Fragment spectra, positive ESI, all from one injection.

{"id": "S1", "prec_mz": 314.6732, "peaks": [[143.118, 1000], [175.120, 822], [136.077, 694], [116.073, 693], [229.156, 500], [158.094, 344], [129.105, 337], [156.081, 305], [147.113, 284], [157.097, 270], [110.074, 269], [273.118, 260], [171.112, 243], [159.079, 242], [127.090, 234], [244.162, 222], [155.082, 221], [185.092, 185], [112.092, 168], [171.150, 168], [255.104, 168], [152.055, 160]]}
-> No annotation. It comes off at 2.4 min.

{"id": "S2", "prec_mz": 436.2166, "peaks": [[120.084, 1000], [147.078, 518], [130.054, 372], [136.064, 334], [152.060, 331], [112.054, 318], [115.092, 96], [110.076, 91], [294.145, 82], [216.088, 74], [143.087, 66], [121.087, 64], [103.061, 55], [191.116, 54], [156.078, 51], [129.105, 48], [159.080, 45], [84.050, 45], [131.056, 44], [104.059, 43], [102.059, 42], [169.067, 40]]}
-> Ion formula probably C20H30N5O6+. This scan alone may not settle the call. Some main peaks are unassigned, so the spectrum may be mixed. It comes off at 2.4 min.

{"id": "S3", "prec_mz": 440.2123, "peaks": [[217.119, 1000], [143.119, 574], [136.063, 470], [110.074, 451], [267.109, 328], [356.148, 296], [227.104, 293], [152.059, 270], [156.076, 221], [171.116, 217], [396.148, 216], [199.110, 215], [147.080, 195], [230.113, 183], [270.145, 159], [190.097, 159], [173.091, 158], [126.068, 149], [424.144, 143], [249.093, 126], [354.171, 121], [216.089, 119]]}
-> Fragments with one fitting formula: 171.116 C13H15+. It comes off at 2.5 min.

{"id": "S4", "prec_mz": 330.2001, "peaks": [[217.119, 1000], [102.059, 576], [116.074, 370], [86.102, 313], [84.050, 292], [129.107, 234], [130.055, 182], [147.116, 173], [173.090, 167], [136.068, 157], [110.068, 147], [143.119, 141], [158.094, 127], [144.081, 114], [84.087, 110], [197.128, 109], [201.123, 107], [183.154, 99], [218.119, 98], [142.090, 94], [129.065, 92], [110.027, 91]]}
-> Ion formula probably C15H28N3O5+. Some main peaks are unassigned, so the spectrum may be mixed. It comes off at 2.5 min.

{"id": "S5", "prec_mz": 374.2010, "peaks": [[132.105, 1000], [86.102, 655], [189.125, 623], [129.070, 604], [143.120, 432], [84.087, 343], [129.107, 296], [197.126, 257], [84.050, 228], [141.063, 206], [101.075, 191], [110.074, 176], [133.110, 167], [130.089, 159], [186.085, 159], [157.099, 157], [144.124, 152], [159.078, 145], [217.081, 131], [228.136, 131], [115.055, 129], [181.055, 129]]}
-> Fragments with one fitting formula: 129.070 C10H9+, 115.055 C9H7+. It comes off at 2.5 min.

{"id": "S6", "prec_mz": 414.2319, "peaks": [[215.138, 1000], [129.069, 172], [112.054, 131], [129.105, 107], [136.064, 78], [169.135, 78], [101.075, 62], [141.104, 55], [155.083, 55], [130.054, 51], [195.112, 51, "C10H15N2O2+"], [147.079, 51], [171.115, 46], [216.145, 46, "C8H18N5O2+"], [209.091, 44], [181.095, 43], [216.091, 42], [169.097, 41, "C8H13N2O2+"], [84.050, 39], [110.076, 38], [199.110, 36], [226.115, 35]]}
-> Ion C18H32N5O6+, likely [M+H]+ of C18H31N5O6; structure open. This scan alone may not settle the call. It comes off at 2.5 min.
Candidates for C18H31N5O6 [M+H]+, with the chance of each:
- CC(NC(=O)C(N)CCC(N)=O)C(=O)N1CCCC1C(=O)NC(C(=O)O)C(C)C (in silico) 6%
- CC(N)C(=O)NC(CCC(N)=O)C(=O)N1CCCC1C(=O)NC(C(=O)O)C(C)C (in silico) 4%
- none of these 90%

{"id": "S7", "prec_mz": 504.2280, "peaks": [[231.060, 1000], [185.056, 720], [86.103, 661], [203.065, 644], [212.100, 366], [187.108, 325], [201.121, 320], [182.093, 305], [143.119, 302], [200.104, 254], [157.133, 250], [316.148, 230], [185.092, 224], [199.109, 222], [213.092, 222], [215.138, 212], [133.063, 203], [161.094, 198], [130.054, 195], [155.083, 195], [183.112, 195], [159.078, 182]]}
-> No annotation. It comes off at 2.5 min.

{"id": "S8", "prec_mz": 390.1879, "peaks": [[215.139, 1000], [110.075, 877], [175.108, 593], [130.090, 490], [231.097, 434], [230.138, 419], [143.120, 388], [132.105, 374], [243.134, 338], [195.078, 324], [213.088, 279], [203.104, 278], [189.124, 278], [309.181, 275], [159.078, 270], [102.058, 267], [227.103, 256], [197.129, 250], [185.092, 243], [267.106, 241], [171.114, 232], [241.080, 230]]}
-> Not annotated. It comes off at 2.5 min.

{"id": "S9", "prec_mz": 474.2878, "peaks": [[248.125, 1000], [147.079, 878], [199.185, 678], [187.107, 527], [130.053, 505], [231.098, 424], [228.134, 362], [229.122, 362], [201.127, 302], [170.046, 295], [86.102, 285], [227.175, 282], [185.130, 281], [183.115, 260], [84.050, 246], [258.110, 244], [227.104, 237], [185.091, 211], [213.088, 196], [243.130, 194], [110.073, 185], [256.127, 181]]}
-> No confident match or formula. It comes off at 2.5 min.

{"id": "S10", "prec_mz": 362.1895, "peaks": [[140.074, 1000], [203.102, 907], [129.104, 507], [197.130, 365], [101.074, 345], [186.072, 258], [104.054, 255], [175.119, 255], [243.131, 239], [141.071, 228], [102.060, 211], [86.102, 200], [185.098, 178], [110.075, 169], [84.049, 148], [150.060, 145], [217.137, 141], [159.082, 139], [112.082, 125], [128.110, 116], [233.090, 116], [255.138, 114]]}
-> Ion formula C15H28N3O7+; adduct and structure open. This scan alone may not settle the call. Some main peaks are unassigned, so the spectrum may be mixed. It comes off at 2.5 min.

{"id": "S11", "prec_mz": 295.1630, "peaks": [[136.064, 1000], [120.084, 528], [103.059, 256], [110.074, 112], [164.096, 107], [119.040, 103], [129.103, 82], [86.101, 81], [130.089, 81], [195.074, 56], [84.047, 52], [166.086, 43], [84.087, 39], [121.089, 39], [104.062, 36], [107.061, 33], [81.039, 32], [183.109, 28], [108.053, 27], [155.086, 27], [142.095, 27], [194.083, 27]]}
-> Ion formula probably C15H23N2O4+. This scan alone may not settle the call. It comes off at 2.5 min.

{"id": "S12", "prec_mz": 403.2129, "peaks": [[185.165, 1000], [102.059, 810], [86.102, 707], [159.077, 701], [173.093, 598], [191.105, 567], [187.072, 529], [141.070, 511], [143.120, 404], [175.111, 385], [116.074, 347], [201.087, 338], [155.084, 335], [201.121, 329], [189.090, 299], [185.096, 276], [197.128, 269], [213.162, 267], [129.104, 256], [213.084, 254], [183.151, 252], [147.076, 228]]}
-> Fragments with one fitting formula: 141.070 C11H9+. It comes off at 2.6 min.

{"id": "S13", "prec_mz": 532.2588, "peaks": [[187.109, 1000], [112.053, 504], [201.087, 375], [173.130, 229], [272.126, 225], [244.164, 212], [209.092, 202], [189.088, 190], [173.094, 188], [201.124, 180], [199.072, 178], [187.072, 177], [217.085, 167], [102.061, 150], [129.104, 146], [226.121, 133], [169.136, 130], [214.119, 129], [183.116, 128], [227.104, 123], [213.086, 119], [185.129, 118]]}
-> Not annotated. It comes off at 2.6 min.

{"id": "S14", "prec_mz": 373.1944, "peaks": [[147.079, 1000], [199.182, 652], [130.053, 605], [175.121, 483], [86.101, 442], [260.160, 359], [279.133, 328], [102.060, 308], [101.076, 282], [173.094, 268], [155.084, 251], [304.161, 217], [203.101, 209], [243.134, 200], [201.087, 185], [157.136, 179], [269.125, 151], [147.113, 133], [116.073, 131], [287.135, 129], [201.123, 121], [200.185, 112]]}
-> Ion formula probably C17H29N2O7+. This ion alone may not settle the call. It comes off at 2.6 min.

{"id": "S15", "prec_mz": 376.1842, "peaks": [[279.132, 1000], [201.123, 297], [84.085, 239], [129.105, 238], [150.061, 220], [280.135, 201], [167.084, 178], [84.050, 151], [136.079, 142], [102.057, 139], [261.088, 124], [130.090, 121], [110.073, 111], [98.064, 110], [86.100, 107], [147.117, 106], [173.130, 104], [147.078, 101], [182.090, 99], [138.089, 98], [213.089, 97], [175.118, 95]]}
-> Ion formula probably C19H26N3O5+. This scan alone may not settle the call. It comes off at 2.6 min.

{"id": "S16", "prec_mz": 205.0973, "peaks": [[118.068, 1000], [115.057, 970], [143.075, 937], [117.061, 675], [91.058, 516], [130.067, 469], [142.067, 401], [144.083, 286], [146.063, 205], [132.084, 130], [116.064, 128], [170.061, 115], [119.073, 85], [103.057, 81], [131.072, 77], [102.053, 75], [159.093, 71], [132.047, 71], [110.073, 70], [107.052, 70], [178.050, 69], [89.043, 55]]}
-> Neutral losses: H2O + NH3 to 170.061, C2H5NO2 to 130.067. It comes off at 2.6 min.

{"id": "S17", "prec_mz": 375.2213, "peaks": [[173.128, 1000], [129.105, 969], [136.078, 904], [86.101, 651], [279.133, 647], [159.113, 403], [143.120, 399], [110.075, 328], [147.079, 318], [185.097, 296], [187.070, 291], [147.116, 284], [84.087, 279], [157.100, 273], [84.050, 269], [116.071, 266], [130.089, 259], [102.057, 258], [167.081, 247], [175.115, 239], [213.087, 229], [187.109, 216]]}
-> Fragments with one fitting formula: 159.113 C7H15N2O2+, 116.071 C5H10NO2+. It comes off at 2.7 min.

{"id": "S18", "prec_mz": 429.2314, "peaks": [[215.139, 1000, "C10H19N2O3+"], [185.093, 165, "C8H13N2O3+"], [216.142, 112], [187.109, 99], [213.087, 83, "C9H13N2O4+"], [225.122, 68, "C11H17N2O3+"], [169.136, 57], [169.100, 55, "C13H13+"], [295.130, 55, "C14H19N2O5+"], [217.117, 38], [167.083, 36], [116.074, 35], [142.089, 29], [157.135, 26], [197.129, 25], [129.106, 24], [86.103, 22], [201.088, 22], [125.075, 21], [186.096, 21], [143.120, 20], [330.164, 20]]}
-> Ion formula probably C19H33N4O7+. This scan alone may not settle the call. It comes off at 2.7 min.

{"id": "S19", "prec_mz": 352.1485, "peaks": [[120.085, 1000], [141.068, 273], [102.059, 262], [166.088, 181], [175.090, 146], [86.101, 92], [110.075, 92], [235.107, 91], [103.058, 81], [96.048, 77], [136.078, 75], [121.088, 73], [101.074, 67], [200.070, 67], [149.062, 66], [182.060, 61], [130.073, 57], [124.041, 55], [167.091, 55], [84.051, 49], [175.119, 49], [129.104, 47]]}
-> Ion formula C16H22N3O6+; adduct and structure open. This scan alone may not settle the call. Some main peaks are unassigned, so the spectrum may be mixed. It comes off at 2.7 min.

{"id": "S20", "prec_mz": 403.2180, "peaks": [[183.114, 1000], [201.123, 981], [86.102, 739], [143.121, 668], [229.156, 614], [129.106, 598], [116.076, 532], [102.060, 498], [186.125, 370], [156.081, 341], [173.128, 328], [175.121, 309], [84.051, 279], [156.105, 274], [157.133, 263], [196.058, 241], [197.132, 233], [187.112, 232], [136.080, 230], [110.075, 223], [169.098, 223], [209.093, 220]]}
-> Ion formula probably C17H31N4O7+. This scan alone may not settle the call. It comes off at 2.7 min.

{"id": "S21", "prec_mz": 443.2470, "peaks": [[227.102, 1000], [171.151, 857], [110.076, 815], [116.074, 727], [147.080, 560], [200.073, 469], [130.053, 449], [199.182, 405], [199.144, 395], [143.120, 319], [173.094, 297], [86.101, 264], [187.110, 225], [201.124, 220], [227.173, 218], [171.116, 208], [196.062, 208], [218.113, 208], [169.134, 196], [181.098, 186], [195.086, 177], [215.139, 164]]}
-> Ion formula C20H35N4O7+; adduct and structure open. This scan alone may not settle the call. It comes off at 2.7 min.

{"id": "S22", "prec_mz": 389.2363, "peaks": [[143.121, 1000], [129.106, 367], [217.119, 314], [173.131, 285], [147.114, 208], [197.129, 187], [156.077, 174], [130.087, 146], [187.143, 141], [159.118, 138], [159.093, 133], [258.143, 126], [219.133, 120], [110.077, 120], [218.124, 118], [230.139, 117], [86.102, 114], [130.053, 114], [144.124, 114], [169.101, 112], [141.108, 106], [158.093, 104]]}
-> Ion formula C17H33N4O6+; adduct and structure open. This scan alone may not settle the call. It comes off at 2.7 min.

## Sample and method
Organism: Mus musculus
Acquired on: maXis 4G
Preparation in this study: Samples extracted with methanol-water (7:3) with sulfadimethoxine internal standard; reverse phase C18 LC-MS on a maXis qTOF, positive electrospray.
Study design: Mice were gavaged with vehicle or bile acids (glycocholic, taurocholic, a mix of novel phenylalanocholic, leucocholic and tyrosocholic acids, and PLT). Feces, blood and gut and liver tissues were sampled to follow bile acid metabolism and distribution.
Sample metadata: treatment: taurocholic acid gavage; material: jejunum; extract: methanol-water (7:3)
Dataset: Bile acids gavage experiment
Tags: bile acids, mice
MassIVE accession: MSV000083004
